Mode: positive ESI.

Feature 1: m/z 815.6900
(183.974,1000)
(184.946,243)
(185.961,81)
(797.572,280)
Best ion formula, uncertain: C47H94N2O6P+. The selected precursor is its M+2 isotope peak. It comes off at 1397 s.

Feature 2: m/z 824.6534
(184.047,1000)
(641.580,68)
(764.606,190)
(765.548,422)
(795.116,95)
Best ion formula, uncertain: C48H91NO7P+. This scan alone may not settle the call. Much of the strong signal is not assigned to this ion. It comes off at 1364 s.

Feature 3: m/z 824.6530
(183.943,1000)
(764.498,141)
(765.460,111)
Best ion formula, uncertain: C48H91NO7P+. This scan alone may not settle the call. Much of the strong signal is not assigned to this ion. It comes off at 1379 s.

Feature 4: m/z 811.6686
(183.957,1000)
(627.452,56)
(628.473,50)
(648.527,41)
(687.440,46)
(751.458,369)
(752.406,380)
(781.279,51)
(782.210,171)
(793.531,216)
Best ion formula, uncertain: C47H92N2O6P+. This scan alone may not settle the call. Much of the strong signal is not assigned to this ion. It comes off at 1370 s.

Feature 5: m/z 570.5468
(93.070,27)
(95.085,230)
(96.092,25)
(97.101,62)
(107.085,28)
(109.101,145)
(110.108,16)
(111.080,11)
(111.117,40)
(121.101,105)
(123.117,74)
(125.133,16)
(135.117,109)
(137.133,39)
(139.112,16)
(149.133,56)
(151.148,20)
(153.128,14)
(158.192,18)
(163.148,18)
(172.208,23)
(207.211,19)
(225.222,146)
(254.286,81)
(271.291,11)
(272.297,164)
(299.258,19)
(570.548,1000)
Low-mass fragments fit 163.148 C12H19+, 153.128 C10H17O+, 151.148 C11H19+, 149.133 C11H17+, 139.112 C9H15O+, 137.133 C10H17+, 135.117 C10H15+, 125.133 C9H17+, 123.117 C9H15+, 121.101 C9H13+, 111.117 C8H15+, 109.101 C8H13+, 107.085 C8H11+, 97.101 C7H13+, 95.085 C7H11+, 93.070 C7H9+. It comes off at 1353 s.

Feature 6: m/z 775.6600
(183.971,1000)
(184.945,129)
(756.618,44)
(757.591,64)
Best ion formula, uncertain: C44H90N2O6P+. The selected precursor is its M+2 isotope peak. It comes off at 1373 s.

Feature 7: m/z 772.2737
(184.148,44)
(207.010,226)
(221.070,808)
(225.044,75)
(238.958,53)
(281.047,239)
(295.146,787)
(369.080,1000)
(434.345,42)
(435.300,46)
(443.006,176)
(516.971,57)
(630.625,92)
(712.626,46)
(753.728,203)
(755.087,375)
Reads as siloxane background ion. This scan alone may not settle the call. Confidence 0.93. It comes off at 1426 s.

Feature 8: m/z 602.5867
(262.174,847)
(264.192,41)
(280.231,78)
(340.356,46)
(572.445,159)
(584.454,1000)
Composition C40H76NO2+; not identified further. This scan alone may not settle the call. Much of the strong signal is not assigned to this ion. It comes off at 1416 s.

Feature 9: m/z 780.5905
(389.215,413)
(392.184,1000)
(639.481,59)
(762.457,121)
Best ion formula, uncertain: C45H83NO7P+. This scan alone may not settle the call. Confidence 0.68. It comes off at 1363 s.
Peak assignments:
392.184 = C17H31NO7P+

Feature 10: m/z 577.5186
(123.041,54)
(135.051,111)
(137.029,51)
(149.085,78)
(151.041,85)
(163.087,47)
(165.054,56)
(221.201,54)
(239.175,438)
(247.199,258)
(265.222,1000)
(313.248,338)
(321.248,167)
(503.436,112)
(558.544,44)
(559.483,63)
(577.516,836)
Composition C37H69O4+; not identified further. This scan alone may not settle the call. Much of the strong signal is not assigned to this ion. It comes off at 1388 s.

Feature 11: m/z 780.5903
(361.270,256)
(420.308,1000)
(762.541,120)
Best ion formula, uncertain: C45H83NO7P+. This scan alone may not settle the call. It comes off at 1380 s.

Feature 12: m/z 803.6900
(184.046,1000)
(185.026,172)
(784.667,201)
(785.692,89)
Best ion formula, uncertain: C46H94N2O6P+. The selected precursor is its M+2 isotope peak. It comes off at 1434 s.

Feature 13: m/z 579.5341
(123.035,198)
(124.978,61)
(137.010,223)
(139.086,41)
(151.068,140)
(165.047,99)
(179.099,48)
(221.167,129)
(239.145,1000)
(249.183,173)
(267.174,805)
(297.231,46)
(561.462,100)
Composition C37H71O4+; not identified further. This scan alone may not settle the call. It comes off at 1443 s.

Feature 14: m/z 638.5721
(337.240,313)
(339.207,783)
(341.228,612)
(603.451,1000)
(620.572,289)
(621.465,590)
Best ion formula, uncertain: C39H76NO5+. This scan alone may not settle the call. Much of the strong signal is not assigned to this ion. It comes off at 1403 s.

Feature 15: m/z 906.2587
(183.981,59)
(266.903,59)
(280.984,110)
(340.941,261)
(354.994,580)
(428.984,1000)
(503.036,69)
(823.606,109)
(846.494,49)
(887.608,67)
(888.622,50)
Reads as siloxane background ion. This scan alone may not settle the call. Confidence 0.93. It comes off at 1438 s.

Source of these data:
Species: Homo sapiens
MS platform: LTQ Velos ETD
Run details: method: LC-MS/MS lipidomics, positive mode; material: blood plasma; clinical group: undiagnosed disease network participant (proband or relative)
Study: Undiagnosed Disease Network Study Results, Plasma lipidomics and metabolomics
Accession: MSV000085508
